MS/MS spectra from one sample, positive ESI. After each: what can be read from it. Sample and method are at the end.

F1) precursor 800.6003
above 30% of base peak: [800.601 [precursor] 104.106 [C5H14NO+]]
5-30%: [132.101 [C6H14NO2+]]
below 5%: [544.361 490.371 472.361 [C26H50NO6+] 184.072 178.106 [C7H16NO4+] 133.104 105.109 86.096 [C5H12N+] 73.027]
What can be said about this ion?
Tentative composition C48H82NO8+. tR 21.8 min.

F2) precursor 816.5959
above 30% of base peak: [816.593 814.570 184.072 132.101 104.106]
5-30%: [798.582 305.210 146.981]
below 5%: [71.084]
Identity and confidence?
Neutral losses: H2O to 798.582. Low-mass fragments fit 104.106 C5H14NO+. tR 20.3 min.

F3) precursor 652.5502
above 30% of base peak: [652.549 [precursor] 85.028 [C4H5O2+]]
5-30%: [207.173 [C14H23O+] 189.163 [C14H21+] 165.163 [C12H21+] 144.101 [C7H14NO2+] 109.100 [C8H13+] 95.085 [C7H11+] 81.069 [C6H9+]]
below 5%: [368.279 [C21H38NO4+] 309.205 [C18H29O4+] 285.278 [C18H37O2+] 163.147 [C12H19+] 149.131 [C11H17+] 133.100 [C10H13+] 123.116 [C9H15+] 103.038 [C4H7O3+] 97.101 [C7H13+]]
Annotation?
C39H74NO6+; most likely C39H74NO6 as [M]+. No structure assigned. This scan alone may not settle the call. tR 21.0 min.

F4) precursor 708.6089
above 30% of base peak: [708.610 [precursor] 85.028 [C4H5O2+]]
5-30%: [706.594 144.101 [C7H14NO2+] 95.085 [C7H11+]]
below 5%: [81.069 [C6H9+]]
What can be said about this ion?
Tentative composition C43H82NO6+. This scan alone may not settle the call. tR 23.2 min.

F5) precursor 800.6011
above 30% of base peak: [800.602 [precursor] 104.106 [C5H14NO+]]
5-30%: [132.101 [C6H14NO2+]]
below 5%: [544.362 [C32H50NO6+] 490.373 472.362 [C26H50NO6+] 178.107 [C7H16NO4+] 133.104 105.109 86.096 [C5H12N+] 73.028]
What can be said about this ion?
Tentative composition C48H82NO8+. tR 21.3 min.

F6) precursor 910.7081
above 30% of base peak: [910.711 [precursor] 104.106 [C5H14NO+]]
5-30%: [132.101 [C6H14NO2+]]
below 5%: [178.106 [C7H16NO4+]]
Which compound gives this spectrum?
Tentative composition C56H96NO8+. tR 23.4 min.

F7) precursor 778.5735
above 30% of base peak: [196.073 [C6H15NO4P+] 184.073 [C5H15NO4P+]]
5-30%: [778.572 [precursor] 762.584]
below 5%: [236.149 125.000 98.096 [C6H12N+]]
Best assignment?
Tentative composition C45H81NO7P+. tR 19.4 min.

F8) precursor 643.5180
above 30% of base peak: [643.517 [precursor] 518.490 [C34H64NO2+] 262.252 [C18H32N+]]
5-30%: [625.504 [C36H70N2O4P+ (H2O lost)] 500.481 [C34H62NO+] 280.262 [C18H34NO+] 133.100 [C10H13+] 119.085 [C9H11+] 109.101 [C8H13+] 97.100 [C7H13+] 95.085 [C7H11+] 93.070 [C7H9+] 85.028 [C4H5O2+] 81.069 [C6H9+]]
below 5%: [145.049]
What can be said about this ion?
C36H72N2O5P+; most likely C36H71N2O5P as [M+H]+. No structure assigned. tR 20.3 min.
Chance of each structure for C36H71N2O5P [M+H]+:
  CCCCCCCCCC=CCCC=CC(O)C(COP(=O)(O)CCN)NC(=O)CCCCCCCCCCCCCCC, p=57%
  something else, p=43%

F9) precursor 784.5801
above 30% of base peak: [184.072 [C5H15NO4P+]]
5-30%: [784.580 [precursor] 782.571]
below 5%: [104.107 [C5H14NO+]]
What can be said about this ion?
C44H83NO8P+; most likely C44H82NO8P as [M+H]+. No structure assigned. Class: Glycerophospholipids. This scan alone may not settle the call. tR 20.9 min.

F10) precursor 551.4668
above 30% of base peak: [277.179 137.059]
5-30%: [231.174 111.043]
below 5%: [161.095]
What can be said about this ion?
Tentative formulas, best first: C34H63O5+ (100% of fragment height). Under C34H63O5+: peaks explained: 277.179 C17H25O3+, 231.174 C16H23O+, 161.095 C11H13O+, 137.059 C8H9O2+, 111.043 C6H7O2+. tR 22.1 min.

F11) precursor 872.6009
above 30% of base peak: [872.600 [precursor] 132.101 [C6H14NO2+] 104.106 [C5H14NO+]]
5-30%: [544.362 [C32H50NO6+] 178.107 [C7H16NO4+] 105.109]
below 5%: [562.373 133.104 86.096 [C5H12N+] 73.027]
Annotation?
Tentative composition C54H82NO8+. tR 20.6 min.

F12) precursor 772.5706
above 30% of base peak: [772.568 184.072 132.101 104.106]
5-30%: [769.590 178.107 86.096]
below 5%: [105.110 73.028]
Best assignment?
Low-mass fragments fit 104.106 C5H14NO+, 86.096 C5H12N+. tR 20.9 min.

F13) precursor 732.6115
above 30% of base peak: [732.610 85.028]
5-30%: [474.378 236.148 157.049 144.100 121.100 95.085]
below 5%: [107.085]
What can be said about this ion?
Tentative formulas, best first: C45H82NO6+ (100% of fragment height). Under C45H82NO6+: assigned ions: 474.378 C26H52NO6+, 236.148 C10H22NO5+, 157.049 C7H9O4+, 121.100 C9H13+, 107.085 C8H11+, 95.085 C7H11+, 85.028 C4H5O2+. tR 23.3 min.

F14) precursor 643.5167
above 30% of base peak: [518.492 [C34H64NO2+] 500.483 262.253 [C18H32N+]]
5-30%: [643.515 [precursor] 625.505 [C36H70N2O4P+ (H2O lost)] 280.263 [C18H34NO+] 133.101 [C10H13+] 119.085 [C9H11+] 109.101 [C8H13+] 97.101 [C7H13+] 95.085 [C7H11+] 91.054 [C7H7+] 83.085 [C6H11+] 81.070 [C6H9+] 79.054 [C6H7+]]
below 5%: [245.227 147.116 69.070]
Identity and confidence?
C36H72N2O5P+; most likely C36H71N2O5P as [M+H]+. No structure assigned. tR 19.3 min.
Chance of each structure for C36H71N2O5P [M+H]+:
  CCCCCCCCCC=CCCC=CC(O)C(COP(=O)(O)CCN)NC(=O)CCCCCCCCCCCCCCC, p=57%
  something else, p=43%

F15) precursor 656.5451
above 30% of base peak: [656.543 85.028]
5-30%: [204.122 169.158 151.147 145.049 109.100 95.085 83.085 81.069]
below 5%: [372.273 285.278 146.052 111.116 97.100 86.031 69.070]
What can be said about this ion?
Low-mass fragments fit 151.147 C11H19+, 109.100 C8H13+, 95.085 C7H11+, 85.028 C4H5O2+, 83.085 C6H11+, 81.069 C6H9+. tR 20.5 min.

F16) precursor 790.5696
above 30% of base peak: [184.073]
5-30%: [790.570 [precursor] 146.981 [C2H5NaO4P+] 86.096 [C5H12N+]]
below 5%: [788.622 731.498 185.076 124.999]
What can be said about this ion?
Tentative composition C44H82NNaO7P+. Class: Glycerophospholipids. tR 23.7 min.

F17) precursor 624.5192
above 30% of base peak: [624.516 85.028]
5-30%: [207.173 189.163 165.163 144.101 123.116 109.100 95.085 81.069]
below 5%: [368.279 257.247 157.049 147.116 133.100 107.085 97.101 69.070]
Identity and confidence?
Tentative formulas, best first: C37H70NO6+ (100% of fragment height). Under C37H70NO6+: fragments: 368.279 C21H38NO4+, 257.247 C16H33O2+, 207.173 C14H23O+, 189.163 C14H21+, 165.163 C12H21+, 147.116 C11H15+, 133.100 C10H13+, 123.116 C9H15+, 109.100 C8H13+, 107.085 C8H11+, 97.101 C7H13+, 95.085 C7H11+, 85.028 C4H5O2+, 81.069 C6H9+. tR 20.5 min.

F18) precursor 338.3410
above 30% of base peak: [338.340 [precursor]]
5-30%: [321.313 [C22H41O+ (NH3 lost)] 128.106 [C7H14NO+] 109.101 [C8H13+] 97.101 [C7H13+] 95.085 [C7H11+] 88.075 [C4H10NO+] 83.085 [C6H11+] 69.070 [C5H9+]]
Identity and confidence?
A weak lead: FA 22:1 amide, C22H43NO, [M+H]+. tR 20.2 min.

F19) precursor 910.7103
above 30% of base peak: [910.708 [precursor] 104.106 [C5H14NO+]]
5-30%: [908.692 132.101 [C6H14NO2+]]
Identity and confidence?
Tentative composition C56H96NO8+. tR 21.9 min.

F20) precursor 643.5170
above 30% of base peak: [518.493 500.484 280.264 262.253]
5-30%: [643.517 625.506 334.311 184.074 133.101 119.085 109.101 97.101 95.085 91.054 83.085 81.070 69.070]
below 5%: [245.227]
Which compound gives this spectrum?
C36H72N2O5P+; most likely C36H71N2O5P as [M+H]+. No structure assigned. tR 19.8 min.

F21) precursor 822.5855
above 30% of base peak: [822.583 [precursor] 132.101 [C6H14NO2+] 104.106 [C5H14NO+]]
5-30%: [820.568 184.072 178.107 [C7H16NO4+] 105.109 86.096 [C5H12N+]]
below 5%: [544.363 494.347]
Annotation?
Tentative composition C50H80NO8+. tR 20.4 min.

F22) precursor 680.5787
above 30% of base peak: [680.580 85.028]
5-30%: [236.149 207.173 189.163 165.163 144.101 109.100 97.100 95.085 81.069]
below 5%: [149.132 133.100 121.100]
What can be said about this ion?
Tentative formulas, best first: C41H78NO6+ (100% of fragment height). Under C41H78NO6+: fragment formulas: 236.149 C10H22NO5+, 207.173 C14H23O+, 189.163 C14H21+, 165.163 C12H21+, 149.132 C11H17+, 133.100 C10H13+, 121.100 C9H13+, 109.100 C8H13+, 97.100 C7H13+, 95.085 C7H11+, 85.028 C4H5O2+, 81.069 C6H9+. tR 22.5 min.

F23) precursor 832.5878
above 30% of base peak: [184.073 [C5H15NO4P+]]
5-30%: [832.586 [precursor] 830.562 132.102 104.107 [C5H14NO+]]
Annotation?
Tentative composition C48H83NO8P+. This scan alone may not settle the call. tR 19.8 min.

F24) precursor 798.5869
above 30% of base peak: [798.584 [precursor] 132.101 [C6H14NO2+] 104.106 [C5H14NO+]]
5-30%: [184.072 [C9H12O4+•]]
below 5%: [472.360]
Best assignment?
Tentative composition C48H80NO8+. tR 21.0 min.

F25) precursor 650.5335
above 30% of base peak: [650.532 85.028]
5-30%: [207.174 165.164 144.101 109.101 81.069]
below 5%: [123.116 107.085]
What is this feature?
Low-mass fragments fit 144.101 C7H14NO2+, 123.116 C9H15+, 109.101 C8H13+, 107.085 C8H11+, 85.028 C4H5O2+, 81.069 C6H9+. tR 20.6 min.

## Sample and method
Organism or sample type: Orbicella faveolata
Mass spectrometer: impact II
Preparation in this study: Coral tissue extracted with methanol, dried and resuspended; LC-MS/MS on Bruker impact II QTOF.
Sample metadata: time: Summer; setting: ECA; material: coral tissue extract; treatment: amoxicillin and epoxy
Data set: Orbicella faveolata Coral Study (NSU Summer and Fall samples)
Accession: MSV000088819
